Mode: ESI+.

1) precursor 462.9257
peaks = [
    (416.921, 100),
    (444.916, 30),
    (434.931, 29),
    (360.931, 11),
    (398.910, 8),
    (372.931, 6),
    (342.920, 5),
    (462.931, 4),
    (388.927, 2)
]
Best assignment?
Likely inorganic or metal-containing ion. Estimated probability 0.80. tR 0.8 min.

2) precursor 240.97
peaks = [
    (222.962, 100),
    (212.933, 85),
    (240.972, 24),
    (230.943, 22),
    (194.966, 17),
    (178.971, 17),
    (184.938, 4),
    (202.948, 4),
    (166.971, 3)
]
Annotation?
Likely inorganic or metal-containing ion. Estimated probability 0.80. tR 0.8 min.

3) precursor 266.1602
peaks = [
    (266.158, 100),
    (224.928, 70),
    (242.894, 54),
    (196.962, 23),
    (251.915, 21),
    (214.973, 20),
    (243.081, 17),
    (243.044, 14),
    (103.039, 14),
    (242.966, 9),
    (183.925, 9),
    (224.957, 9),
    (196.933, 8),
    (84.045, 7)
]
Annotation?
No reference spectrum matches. Formula: undetermined. Small ions: 103.039 C4H7O3+. tR 0.9 min.

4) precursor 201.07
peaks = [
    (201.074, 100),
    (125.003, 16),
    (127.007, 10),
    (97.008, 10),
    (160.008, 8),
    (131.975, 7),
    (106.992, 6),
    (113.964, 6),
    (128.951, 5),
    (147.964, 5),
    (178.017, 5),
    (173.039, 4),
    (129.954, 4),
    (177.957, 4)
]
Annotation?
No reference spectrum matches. Formula: undetermined. tR 0.9 min.

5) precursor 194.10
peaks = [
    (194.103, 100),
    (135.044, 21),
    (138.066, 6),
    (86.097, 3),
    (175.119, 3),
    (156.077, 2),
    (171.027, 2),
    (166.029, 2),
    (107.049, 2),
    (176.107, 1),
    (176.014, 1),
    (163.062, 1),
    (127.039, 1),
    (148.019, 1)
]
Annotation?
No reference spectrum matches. Formula: undetermined. tR 1.0 min.

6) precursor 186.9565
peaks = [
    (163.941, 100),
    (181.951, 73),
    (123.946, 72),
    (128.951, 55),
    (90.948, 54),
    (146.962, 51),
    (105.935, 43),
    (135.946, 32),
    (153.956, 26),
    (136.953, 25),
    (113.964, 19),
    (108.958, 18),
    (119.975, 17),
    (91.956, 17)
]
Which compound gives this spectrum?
Likely inorganic or metal-containing ion. Estimated probability 0.80. tR 1.1 min.

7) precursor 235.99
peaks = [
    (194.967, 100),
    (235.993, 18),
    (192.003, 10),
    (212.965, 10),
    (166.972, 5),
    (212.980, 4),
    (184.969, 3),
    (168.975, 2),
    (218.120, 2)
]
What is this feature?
Likely inorganic or metal-containing ion. Estimated probability 0.80. tR 1.3 min.

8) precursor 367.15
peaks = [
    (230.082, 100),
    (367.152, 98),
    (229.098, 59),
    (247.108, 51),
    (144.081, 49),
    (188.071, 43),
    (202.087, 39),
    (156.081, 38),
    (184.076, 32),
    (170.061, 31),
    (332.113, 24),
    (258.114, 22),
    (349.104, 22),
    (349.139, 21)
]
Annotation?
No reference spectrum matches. Formula: undetermined. Small ions: 156.081 C11H10N+, 144.081 C10H10N+. tR 1.4 min.

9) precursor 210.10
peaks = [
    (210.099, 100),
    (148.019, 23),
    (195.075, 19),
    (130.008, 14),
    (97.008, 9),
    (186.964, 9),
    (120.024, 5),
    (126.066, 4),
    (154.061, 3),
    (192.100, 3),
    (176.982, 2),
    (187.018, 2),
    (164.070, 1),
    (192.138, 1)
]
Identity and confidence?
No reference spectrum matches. Formula: undetermined. Small ions: 154.061 C6H8N3O2+, 126.066 C5H8N3O+. tR 1.6 min.

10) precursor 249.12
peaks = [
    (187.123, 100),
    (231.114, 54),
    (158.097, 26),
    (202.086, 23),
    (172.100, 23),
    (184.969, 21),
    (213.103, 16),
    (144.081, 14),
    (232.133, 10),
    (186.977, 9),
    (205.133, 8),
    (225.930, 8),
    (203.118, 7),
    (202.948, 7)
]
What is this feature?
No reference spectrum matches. Formula: undetermined. tR 1.7 min.

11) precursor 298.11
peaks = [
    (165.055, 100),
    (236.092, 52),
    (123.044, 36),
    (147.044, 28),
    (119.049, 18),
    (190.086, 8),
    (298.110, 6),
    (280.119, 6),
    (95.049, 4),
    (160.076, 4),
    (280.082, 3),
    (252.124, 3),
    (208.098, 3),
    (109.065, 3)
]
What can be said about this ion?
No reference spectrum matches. Formula: undetermined. Small ions: 123.044 C7H7O2+. tR 1.8 min.

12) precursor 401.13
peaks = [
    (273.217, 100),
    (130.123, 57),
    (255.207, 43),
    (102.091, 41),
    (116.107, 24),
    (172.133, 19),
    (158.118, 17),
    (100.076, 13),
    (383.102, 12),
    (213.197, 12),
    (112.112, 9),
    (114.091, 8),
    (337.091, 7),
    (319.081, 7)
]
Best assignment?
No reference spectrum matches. Formula: undetermined. Small ions: 158.118 C8H16NO2+, 130.123 C7H16NO+, 116.107 C6H14NO+, 102.091 C5H12NO+, 100.076 C5H10NO+. tR 1.9 min.

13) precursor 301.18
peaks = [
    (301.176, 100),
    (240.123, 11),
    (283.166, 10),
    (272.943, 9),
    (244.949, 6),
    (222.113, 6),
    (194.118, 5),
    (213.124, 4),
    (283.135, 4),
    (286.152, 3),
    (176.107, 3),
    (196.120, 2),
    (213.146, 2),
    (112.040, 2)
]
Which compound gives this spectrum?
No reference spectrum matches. Formula: undetermined. tR 2.0 min.

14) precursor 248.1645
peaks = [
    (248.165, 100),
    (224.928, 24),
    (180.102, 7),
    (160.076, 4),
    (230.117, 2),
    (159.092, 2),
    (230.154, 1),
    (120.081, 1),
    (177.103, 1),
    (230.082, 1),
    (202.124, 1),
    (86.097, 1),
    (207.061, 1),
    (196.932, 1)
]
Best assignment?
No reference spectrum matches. Formula: undetermined. Small ions: 120.081 C8H10N+. tR 2.0 min.

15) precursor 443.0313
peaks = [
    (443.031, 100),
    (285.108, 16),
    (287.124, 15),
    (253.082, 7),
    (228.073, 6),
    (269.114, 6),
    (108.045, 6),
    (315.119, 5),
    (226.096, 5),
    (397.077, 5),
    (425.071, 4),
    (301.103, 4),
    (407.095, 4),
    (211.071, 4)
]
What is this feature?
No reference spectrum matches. Formula: undetermined. Small ions: 108.045 C6H6NO+. tR 2.0 min.

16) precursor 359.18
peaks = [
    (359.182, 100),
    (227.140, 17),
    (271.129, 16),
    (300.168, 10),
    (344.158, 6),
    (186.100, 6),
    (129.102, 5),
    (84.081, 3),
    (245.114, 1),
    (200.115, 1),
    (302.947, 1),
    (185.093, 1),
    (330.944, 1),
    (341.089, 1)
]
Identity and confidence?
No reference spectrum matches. Formula: undetermined. Small ions: 129.102 C6H13N2O+, 84.081 C5H10N+. Often a marker: 84.081 (lysine or pipecolate immonium); isomers are possible. tR 2.0 min.

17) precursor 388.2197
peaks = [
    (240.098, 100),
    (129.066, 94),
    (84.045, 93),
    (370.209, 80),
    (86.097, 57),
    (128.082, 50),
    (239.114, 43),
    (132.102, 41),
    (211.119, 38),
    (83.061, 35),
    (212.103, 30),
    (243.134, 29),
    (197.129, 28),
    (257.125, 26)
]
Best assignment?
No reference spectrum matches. Formula: undetermined. Small ions: 132.102 C6H14NO2+, 129.066 C5H9N2O2+, 128.082 C5H10N3O+, 86.097 C5H12N+, 84.045 C4H6NO+. Often a marker: 84.045 (glutamate or glutamine fragment); isomers are possible. tR 2.1 min.

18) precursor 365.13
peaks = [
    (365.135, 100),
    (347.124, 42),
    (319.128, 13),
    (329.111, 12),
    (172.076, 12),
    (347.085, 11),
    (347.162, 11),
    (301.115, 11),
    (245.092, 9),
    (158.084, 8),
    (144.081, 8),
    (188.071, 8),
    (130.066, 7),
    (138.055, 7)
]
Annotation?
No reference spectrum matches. Formula: undetermined. Small ions: 144.081 C10H10N+, 138.055 C7H8NO2+, 130.066 C9H8N+. Often a marker: 130.066 (indole methylene); isomers are possible. tR 2.1 min.

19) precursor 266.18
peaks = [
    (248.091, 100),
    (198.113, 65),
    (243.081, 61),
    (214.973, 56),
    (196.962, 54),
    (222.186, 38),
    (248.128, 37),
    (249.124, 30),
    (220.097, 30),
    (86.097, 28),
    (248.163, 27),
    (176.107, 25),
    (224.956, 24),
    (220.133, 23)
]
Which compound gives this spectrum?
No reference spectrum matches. Formula: undetermined. Small ions: 86.097 C5H12N+. Often a marker: 86.097 (leucine or isoleucine immonium); isomers are possible. tR 2.1 min.

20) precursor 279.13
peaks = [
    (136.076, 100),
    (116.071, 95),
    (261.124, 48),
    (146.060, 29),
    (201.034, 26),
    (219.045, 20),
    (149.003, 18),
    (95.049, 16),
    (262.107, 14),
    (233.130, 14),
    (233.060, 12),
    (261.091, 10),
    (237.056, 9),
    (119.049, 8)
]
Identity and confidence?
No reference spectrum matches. Formula: undetermined. Small ions: 136.076 C8H10NO+, 116.071 C5H10NO2+, 95.049 C6H7O+. Often a marker: 136.076 (tyrosine immonium); isomers are possible. tR 2.1 min.

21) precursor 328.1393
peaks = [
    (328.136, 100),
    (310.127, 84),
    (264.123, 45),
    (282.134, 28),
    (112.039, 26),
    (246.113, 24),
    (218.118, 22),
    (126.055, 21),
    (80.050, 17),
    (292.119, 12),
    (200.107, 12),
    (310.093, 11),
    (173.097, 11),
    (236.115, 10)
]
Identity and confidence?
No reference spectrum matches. Formula: undetermined. Small ions: 126.055 C6H8NO2+, 112.039 C5H6NO2+, 80.050 C5H6N+. tR 2.1 min.

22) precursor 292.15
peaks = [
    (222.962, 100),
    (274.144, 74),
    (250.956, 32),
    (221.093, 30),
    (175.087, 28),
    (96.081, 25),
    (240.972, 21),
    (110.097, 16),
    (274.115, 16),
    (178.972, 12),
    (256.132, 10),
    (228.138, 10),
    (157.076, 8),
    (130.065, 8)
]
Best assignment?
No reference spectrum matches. Formula: undetermined. Small ions: 110.097 C7H12N+, 96.081 C6H10N+. tR 2.1 min.

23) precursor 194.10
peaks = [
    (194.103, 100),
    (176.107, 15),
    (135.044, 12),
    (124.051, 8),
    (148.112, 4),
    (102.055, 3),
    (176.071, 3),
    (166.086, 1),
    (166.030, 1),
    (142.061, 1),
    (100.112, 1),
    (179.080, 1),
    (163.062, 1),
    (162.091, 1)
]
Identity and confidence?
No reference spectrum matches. Formula: undetermined. Small ions: 148.112 C10H14N+. tR 2.2 min.

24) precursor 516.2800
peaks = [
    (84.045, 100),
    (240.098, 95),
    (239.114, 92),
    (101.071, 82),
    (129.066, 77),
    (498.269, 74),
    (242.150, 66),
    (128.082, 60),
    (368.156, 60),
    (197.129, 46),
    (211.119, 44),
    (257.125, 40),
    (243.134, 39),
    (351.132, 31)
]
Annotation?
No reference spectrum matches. Formula: undetermined. Small ions: 129.066 C5H9N2O2+, 128.082 C5H10N3O+, 101.071 C4H9N2O+, 84.045 C4H6NO+. Often a marker: 84.045 (glutamate or glutamine fragment); isomers are possible. tR 2.3 min.

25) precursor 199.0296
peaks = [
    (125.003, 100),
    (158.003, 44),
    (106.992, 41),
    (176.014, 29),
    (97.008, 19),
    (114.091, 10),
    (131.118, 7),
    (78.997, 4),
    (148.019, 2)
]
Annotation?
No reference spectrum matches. Formula: undetermined. tR 2.3 min.

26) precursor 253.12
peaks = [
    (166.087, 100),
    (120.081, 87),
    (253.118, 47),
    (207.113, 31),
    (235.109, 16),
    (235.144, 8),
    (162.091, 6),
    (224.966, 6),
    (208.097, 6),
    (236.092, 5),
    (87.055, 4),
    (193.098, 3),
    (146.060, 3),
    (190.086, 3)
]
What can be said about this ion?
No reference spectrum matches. Formula: undetermined. Small ions: 120.081 C8H10N+. Often a marker: 120.081 (phenylalanine immonium); isomers are possible. tR 2.3 min.

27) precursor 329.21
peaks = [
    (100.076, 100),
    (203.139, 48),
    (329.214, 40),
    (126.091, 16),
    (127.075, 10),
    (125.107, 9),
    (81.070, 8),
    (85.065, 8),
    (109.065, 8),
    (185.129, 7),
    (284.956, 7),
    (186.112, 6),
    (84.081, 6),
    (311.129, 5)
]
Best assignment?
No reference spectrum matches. Formula: undetermined. Small ions: 127.075 C7H11O2+, 126.091 C7H12NO+, 125.107 C7H13N2+, 100.076 C5H10NO+, 81.070 C6H9+. tR 2.4 min.

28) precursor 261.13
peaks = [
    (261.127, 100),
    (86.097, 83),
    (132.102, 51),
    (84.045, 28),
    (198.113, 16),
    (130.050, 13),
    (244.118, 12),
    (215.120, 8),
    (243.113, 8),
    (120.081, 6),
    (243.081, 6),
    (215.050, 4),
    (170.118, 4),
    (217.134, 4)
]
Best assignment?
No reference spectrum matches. Formula: undetermined. tR 2.4 min.

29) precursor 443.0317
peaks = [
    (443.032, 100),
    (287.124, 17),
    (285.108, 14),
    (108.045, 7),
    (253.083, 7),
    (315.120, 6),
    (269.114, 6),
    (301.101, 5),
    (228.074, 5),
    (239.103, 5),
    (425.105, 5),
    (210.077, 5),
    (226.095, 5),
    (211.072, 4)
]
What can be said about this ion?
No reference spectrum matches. Formula: undetermined. Small ions: 108.045 C6H6NO+. tR 2.4 min.

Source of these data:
Source given for the study: Pseudonitzschia
Acquired on: Q-Exactive
Preparation in this study: Solid phase extraction (PPL) of water, eluted with methanol; reverse phase C18 LC-MS, Q Exactive, positive electrospray.
This injection: material: coastal seawater dissolved organic matter; setting: coastal seawater site; extract: unfiltered
Dataset: Pseudonitzschia Metabolomes
